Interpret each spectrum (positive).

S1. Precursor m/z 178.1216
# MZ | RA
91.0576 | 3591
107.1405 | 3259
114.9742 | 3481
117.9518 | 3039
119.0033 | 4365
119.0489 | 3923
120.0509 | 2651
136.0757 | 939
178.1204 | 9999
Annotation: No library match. No confident formula. Losses from the precursor: C3H6 to 136.0757, C3H9N to 119.0489. Fragments with one fitting formula: 136.0757 C8H10NO+. Possible markers: 136.0757 (tyrosine immonium). Retention 5.8 min.

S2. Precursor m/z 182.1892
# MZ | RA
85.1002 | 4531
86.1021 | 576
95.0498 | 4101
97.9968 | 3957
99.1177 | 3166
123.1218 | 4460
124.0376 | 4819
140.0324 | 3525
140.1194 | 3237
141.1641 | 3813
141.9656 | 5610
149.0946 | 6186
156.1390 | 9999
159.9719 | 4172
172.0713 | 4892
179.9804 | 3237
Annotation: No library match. No confident formula. Fragments with one fitting formula: 141.1641 C10H21+, 85.1002 C6H13+. Retention 5.8 min.

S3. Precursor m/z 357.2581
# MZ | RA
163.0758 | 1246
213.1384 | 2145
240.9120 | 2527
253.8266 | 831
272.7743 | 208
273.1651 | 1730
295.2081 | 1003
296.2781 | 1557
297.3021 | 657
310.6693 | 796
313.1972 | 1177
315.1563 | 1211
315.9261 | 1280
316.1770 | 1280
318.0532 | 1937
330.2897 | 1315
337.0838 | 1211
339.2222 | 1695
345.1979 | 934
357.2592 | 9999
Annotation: Best ion formula, uncertain: C18H38NaO5+. Another ion of the same compound would help confirm this. Some main peaks are unassigned, so the spectrum may be mixed. Retention 6.1 min.

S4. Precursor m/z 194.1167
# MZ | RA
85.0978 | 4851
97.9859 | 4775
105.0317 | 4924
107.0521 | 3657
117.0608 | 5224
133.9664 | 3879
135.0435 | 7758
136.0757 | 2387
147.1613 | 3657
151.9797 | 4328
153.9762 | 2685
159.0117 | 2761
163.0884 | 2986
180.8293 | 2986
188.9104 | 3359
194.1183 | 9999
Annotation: Likely formula C11H15NO2 ([M+H]+, ion C11H16NO2+). Some main peaks are unassigned, so the spectrum may be mixed. Retention 6.2 min.

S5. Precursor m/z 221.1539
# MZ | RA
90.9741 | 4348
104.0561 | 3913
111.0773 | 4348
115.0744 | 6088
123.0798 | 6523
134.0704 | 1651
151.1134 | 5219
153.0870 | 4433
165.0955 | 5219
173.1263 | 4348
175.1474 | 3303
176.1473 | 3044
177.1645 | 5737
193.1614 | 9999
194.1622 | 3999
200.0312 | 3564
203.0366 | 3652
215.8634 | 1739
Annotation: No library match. No confident formula. Losses from the precursor: CO2 to 177.1645, CH2O2 to 175.1474. Retention 6.6 min.

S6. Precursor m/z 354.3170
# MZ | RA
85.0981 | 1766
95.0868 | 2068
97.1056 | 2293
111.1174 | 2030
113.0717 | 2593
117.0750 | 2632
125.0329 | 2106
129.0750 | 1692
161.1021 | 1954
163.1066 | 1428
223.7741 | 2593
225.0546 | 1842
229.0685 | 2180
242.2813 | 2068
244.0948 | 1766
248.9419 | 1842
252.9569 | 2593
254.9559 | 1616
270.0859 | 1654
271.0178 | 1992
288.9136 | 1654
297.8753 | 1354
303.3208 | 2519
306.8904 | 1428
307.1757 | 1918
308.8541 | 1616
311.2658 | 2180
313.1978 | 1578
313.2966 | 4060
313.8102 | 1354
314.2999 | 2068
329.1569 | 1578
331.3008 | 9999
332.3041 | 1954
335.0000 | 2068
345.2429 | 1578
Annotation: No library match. No confident formula. Fragments with one fitting formula: 113.0717 C5H9N2O+, 111.1174 C8H15+. Retention 6.7 min.

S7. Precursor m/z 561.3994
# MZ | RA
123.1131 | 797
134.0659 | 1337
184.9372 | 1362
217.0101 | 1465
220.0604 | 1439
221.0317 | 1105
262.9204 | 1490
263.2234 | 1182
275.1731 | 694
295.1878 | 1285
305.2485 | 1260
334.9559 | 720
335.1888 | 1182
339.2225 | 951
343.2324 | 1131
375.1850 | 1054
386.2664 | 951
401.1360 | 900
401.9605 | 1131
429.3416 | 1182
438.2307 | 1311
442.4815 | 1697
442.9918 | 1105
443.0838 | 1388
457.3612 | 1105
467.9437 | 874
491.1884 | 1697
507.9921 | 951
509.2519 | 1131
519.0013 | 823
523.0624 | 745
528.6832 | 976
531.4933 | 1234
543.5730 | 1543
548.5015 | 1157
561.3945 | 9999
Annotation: Best ion formula, uncertain: C28H58NaO9+. Another ion of the same compound would help confirm this. Some main peaks are unassigned, so the spectrum may be mixed. Retention 6.8 min.

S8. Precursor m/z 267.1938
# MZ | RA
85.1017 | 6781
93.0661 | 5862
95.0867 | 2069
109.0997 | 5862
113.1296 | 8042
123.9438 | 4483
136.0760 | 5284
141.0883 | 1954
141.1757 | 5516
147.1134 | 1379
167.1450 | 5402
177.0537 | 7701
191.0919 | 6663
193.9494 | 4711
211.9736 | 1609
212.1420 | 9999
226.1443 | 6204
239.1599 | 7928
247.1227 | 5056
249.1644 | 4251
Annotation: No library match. No confident formula. Fragments with one fitting formula: 85.1017 C6H13+. Retention 7.0 min.

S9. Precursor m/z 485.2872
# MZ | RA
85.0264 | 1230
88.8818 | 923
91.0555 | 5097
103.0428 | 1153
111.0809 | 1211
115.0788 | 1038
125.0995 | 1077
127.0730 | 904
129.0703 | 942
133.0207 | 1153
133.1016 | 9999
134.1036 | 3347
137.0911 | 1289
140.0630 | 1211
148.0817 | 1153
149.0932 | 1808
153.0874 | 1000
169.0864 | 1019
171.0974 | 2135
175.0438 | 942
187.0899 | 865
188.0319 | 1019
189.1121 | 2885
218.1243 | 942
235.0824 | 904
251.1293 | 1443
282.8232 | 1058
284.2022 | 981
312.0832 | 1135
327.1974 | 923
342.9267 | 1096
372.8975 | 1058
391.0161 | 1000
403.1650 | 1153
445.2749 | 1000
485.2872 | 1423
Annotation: [M+H]+ of C29H40O6, probably CCCc1ccc(C2OC(C(O)CO)C3OC(c4ccc(CCC)cc4)OC(CCC)C3O2)cc1. Retention 7.1 min.

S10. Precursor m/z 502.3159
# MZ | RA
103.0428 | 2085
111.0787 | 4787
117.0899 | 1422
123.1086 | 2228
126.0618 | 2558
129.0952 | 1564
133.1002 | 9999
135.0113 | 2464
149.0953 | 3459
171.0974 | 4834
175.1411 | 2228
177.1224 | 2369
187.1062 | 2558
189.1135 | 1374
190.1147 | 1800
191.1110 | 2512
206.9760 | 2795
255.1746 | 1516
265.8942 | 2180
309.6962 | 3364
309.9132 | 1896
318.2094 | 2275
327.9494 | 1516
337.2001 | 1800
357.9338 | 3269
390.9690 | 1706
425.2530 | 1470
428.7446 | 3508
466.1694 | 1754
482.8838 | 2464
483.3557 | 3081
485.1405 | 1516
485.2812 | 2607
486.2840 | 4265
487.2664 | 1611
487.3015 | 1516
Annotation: Best ion formula, uncertain: C29H44NO6+. Some main peaks are unassigned, so the spectrum may be mixed. Retention 7.1 min.

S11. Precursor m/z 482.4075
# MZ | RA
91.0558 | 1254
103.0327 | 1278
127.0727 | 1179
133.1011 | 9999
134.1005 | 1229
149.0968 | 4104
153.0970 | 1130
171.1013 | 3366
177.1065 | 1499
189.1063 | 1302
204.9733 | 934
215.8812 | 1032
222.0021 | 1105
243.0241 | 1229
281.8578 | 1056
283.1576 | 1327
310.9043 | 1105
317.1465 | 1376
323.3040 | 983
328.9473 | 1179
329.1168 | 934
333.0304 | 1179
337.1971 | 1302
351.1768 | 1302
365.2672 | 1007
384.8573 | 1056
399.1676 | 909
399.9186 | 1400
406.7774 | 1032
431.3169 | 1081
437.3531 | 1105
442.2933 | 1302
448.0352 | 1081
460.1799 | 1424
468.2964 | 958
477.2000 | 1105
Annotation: Best ion formula, uncertain: C25H56NO7+. This scan alone may not settle the call. Some main peaks are unassigned, so the spectrum may be mixed. Retention 7.1 min.

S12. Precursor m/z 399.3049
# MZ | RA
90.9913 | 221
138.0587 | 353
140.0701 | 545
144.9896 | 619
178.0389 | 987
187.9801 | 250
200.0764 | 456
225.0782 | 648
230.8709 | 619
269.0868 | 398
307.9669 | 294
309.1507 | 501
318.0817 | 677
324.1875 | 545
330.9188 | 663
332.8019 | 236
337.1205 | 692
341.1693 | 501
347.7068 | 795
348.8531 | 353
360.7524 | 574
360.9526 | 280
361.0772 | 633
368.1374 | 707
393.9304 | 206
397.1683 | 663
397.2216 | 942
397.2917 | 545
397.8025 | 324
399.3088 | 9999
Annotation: Best ion formula, uncertain: C21H44NaO5+. Another ion of the same compound would help confirm this. Retention 7.2 min.

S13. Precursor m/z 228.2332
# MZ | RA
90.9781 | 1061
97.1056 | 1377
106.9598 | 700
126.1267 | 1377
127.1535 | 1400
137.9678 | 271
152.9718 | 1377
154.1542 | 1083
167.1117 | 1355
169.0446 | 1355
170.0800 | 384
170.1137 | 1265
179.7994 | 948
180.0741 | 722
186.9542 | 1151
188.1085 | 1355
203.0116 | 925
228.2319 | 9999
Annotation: Best ion formula, uncertain: C14H30NO+. This scan alone may not settle the call. Some main peaks are unassigned, so the spectrum may be mixed. Retention 7.4 min.

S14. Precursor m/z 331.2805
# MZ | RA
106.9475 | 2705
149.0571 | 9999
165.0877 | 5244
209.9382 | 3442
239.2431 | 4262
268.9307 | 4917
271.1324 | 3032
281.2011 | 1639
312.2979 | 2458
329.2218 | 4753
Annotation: Best ion formula, uncertain: C19H39O4+. This scan alone may not settle the call. Some main peaks are unassigned, so the spectrum may be mixed. Retention 7.4 min.

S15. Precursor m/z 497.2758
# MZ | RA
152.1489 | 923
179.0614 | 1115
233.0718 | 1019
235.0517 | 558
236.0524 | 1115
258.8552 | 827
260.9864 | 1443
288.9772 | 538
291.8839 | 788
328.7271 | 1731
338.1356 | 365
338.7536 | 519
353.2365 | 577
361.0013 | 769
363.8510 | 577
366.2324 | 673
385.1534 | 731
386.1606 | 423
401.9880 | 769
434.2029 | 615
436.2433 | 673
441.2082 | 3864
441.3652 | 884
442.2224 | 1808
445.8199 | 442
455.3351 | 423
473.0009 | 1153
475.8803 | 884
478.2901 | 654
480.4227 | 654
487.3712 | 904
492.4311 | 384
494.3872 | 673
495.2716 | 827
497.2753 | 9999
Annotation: Best ion formula, uncertain: C28H43NaO4P+. Another ion of the same compound would help confirm this. Retention 7.4 min.

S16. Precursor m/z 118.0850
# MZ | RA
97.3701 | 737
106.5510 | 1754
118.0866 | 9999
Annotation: Best ion formula, uncertain: C5H12NO2+. This scan alone may not settle the call. Retention 7.5 min.

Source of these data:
Organism: Homo sapiens
Mass spectrometer: maXis
Sample: material: skin swab, pinky finger; method: C18 reverse phase, ESI positive, maXis Impact HD; extract: ethanol-water (1:1)
Dataset: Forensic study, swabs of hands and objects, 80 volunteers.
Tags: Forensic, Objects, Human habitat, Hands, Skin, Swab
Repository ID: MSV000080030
